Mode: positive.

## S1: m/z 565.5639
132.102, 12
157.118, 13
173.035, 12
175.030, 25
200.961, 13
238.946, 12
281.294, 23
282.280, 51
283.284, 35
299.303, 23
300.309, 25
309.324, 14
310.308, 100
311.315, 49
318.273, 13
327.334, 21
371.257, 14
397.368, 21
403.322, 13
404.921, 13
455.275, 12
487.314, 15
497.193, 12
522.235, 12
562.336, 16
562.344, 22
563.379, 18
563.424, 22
The ion is C36H73N2O2+. This scan alone may not settle the call. tR 10.5 min.

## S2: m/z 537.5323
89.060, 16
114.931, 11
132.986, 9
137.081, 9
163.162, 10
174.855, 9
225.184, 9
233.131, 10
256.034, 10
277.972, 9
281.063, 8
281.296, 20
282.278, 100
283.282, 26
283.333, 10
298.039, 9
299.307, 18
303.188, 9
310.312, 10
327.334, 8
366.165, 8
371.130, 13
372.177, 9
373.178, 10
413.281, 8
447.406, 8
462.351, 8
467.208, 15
Likely formula C34H68N2O2 ([M+H]+, ion C34H69N2O2+). This scan alone may not settle the call. tR 10.5 min.
Ranked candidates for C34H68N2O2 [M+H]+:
- N-[2-(hexadecanoylamino)ethyl]hexadecanamide, CCCCCCCCCCCCCCCC(=O)NCCNC(=O)CCCCCCCCCCCCCCC 0.21
- 2-hexyl-N-[2-(2-hexyldecanoylamino)ethyl]decanamide, CCCCCCCCC(CCCCCC)C(=O)NCCNC(=O)C(CCCCCC)CCCCCCCC 0.04
- other 0.75
Peak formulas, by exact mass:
- 225.184 = C14H25O2+
- 281.296 = C18H37N2+
- 282.278 = C18H36NO+
- 283.333 = C20H43+
- 299.307 = C18H39N2O+
- 310.312 = C20H40NO+
- 327.334 = C20H43N2O+

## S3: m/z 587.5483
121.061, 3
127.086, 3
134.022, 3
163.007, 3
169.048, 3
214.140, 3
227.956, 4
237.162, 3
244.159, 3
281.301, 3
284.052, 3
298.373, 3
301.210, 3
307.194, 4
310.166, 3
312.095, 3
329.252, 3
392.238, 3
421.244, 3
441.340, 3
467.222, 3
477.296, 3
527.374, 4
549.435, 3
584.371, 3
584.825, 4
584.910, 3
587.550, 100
Best ion formula, uncertain: C36H72N2NaO2+. This ion alone may not settle the call. tR 10.6 min.

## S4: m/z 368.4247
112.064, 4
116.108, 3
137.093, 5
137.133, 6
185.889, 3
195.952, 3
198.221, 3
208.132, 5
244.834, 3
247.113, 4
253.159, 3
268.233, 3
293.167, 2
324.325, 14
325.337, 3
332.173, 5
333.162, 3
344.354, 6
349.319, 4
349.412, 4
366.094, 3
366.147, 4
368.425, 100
Best ion formula, uncertain: C25H54N+. This scan alone may not settle the call. tR 10.6 min.

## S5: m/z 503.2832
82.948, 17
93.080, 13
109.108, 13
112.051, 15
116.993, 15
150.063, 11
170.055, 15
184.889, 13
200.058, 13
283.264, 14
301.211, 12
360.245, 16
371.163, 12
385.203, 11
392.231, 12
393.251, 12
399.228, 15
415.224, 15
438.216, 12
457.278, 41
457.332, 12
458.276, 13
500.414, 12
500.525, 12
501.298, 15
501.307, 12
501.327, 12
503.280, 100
Neutral losses: CH2O2 to 457.278. tR 10.7 min.

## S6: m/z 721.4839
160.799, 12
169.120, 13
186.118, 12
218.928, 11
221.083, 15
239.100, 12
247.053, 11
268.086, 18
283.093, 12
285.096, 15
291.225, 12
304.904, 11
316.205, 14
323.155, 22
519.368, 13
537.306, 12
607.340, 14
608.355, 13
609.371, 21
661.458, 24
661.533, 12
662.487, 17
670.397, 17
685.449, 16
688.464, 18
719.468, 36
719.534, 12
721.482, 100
Best ion formula, uncertain: C39H71NaO8P+. This ion alone may not settle the call. tR 10.8 min.

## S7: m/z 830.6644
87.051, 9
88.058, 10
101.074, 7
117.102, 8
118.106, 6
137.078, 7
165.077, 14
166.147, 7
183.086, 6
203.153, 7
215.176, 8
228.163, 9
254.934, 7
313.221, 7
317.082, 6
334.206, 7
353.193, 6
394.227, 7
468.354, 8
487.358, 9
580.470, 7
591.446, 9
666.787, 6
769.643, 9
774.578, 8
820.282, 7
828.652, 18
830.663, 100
Best ion formula, uncertain: C47H93NO8P+. tR 11.0 min.

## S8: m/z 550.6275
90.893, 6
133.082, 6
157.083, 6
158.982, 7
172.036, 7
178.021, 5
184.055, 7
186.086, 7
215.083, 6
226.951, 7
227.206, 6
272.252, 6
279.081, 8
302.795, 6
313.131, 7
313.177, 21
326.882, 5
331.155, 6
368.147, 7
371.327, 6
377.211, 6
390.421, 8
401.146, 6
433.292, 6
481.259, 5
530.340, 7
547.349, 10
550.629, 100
Best ion formula, uncertain: C38H80N+. tR 11.1 min.

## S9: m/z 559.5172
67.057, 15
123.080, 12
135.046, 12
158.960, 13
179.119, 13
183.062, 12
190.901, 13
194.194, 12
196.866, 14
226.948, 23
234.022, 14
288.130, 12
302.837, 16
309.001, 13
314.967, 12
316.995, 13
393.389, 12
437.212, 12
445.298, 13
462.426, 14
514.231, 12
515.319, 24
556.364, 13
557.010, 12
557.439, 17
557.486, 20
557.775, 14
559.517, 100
Best ion formula, uncertain: C34H68N2NaO2+. This ion alone may not settle the call. Some main peaks are unassigned, so the spectrum may be mixed. tR 11.1 min.

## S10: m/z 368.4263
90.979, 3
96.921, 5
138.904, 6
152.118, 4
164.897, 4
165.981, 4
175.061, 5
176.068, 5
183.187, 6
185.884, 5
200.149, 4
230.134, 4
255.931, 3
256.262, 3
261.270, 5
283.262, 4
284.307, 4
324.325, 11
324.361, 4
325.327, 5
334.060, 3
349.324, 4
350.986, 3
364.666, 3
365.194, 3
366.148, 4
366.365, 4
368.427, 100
Best ion formula, uncertain: C25H54N+. This scan alone may not settle the call. tR 11.1 min.

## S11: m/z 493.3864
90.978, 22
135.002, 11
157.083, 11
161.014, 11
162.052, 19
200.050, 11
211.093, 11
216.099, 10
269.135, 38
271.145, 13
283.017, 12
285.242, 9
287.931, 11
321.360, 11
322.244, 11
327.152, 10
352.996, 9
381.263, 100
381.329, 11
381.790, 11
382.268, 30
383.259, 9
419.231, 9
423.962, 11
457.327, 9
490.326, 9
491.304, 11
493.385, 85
Best ion formula, uncertain: C28H54NaO5+. This scan alone may not settle the call. tR 11.4 min.

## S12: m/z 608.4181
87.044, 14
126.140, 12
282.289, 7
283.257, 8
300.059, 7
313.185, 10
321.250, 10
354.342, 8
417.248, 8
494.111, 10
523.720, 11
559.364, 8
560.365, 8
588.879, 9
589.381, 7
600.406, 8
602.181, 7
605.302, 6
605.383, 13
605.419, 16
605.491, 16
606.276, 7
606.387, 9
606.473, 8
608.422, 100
Best ion formula, uncertain: C36H60NNaO3P+. This ion alone may not settle the call. tR 11.8 min.

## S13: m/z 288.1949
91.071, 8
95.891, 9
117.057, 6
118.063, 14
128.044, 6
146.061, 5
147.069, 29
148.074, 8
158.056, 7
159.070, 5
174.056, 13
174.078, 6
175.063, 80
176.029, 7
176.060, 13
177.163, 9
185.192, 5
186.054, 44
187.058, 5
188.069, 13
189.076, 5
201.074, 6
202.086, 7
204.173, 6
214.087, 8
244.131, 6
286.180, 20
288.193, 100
The ion is C18H26NO2+. tR 11.9 min.

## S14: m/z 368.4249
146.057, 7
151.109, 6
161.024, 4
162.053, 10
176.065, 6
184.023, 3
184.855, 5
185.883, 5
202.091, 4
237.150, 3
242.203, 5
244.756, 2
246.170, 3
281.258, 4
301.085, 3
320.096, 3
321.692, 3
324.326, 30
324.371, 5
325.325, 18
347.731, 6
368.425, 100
Best ion formula, uncertain: C25H54N+. This scan alone may not settle the call. tR 12.2 min.

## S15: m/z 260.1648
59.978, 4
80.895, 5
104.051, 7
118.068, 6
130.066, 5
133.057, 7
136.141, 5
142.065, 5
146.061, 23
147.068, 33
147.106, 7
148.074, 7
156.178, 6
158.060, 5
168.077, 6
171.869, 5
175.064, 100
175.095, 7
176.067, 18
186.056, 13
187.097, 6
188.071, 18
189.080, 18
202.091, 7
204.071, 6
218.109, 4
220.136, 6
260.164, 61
The ion is C16H22NO2+. This scan alone may not settle the call. tR 12.6 min.

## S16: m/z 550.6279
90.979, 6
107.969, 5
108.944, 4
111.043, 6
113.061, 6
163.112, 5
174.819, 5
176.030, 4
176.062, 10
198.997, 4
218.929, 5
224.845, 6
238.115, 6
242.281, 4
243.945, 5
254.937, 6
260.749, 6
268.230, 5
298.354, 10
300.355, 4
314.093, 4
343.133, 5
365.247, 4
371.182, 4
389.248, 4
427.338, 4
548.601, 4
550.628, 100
Best ion formula, uncertain: C38H80N+. tR 12.7 min.

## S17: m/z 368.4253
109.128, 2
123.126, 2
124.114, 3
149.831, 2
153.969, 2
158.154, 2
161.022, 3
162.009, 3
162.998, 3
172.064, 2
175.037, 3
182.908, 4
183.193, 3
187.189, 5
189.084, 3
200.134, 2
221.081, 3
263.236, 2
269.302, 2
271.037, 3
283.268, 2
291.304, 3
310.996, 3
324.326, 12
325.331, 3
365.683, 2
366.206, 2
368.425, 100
Best ion formula, uncertain: C25H54N+. tR 12.8 min.

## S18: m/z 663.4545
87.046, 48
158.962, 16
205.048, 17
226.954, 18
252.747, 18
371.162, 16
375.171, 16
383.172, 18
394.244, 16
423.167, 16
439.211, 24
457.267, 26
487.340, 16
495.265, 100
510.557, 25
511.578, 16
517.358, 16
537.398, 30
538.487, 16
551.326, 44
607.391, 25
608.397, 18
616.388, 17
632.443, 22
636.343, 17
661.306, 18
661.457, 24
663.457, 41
[M+H]+ of C42H63O4P; a weak lead is Tris(2,4-di-tert-butylphenyl)phosphate, CC(C)(C)c1ccc(OP(=O)(Oc2ccc(C(C)(C)C)cc2C(C)(C)C)Oc2ccc(C(C)(C)C)cc2C(C)(C)C)c(C(C)(C)C)c1 or something close to it. Some main peaks are unassigned, so the spectrum may be mixed. tR 13.0 min.

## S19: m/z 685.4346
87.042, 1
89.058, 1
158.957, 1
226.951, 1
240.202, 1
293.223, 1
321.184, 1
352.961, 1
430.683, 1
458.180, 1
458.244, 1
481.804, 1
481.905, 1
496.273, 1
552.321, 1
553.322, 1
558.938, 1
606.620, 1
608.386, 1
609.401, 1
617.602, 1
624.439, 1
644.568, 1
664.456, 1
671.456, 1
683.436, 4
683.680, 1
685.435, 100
The ion is C42H63NaO4P+. This ion alone may not settle the call. tR 13.0 min.

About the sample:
Sample origin: Escherichia coli
Acquired on: maXis
Study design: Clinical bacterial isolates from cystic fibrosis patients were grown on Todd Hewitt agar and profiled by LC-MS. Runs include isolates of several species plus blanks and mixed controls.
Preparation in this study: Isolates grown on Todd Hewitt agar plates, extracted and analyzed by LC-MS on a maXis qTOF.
Medium: Todd Hewitt agar
Material: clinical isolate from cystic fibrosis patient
Project: CF Strains Todd Hewitt Agar
Keywords: Cystic fibrosis, bacterial isolates
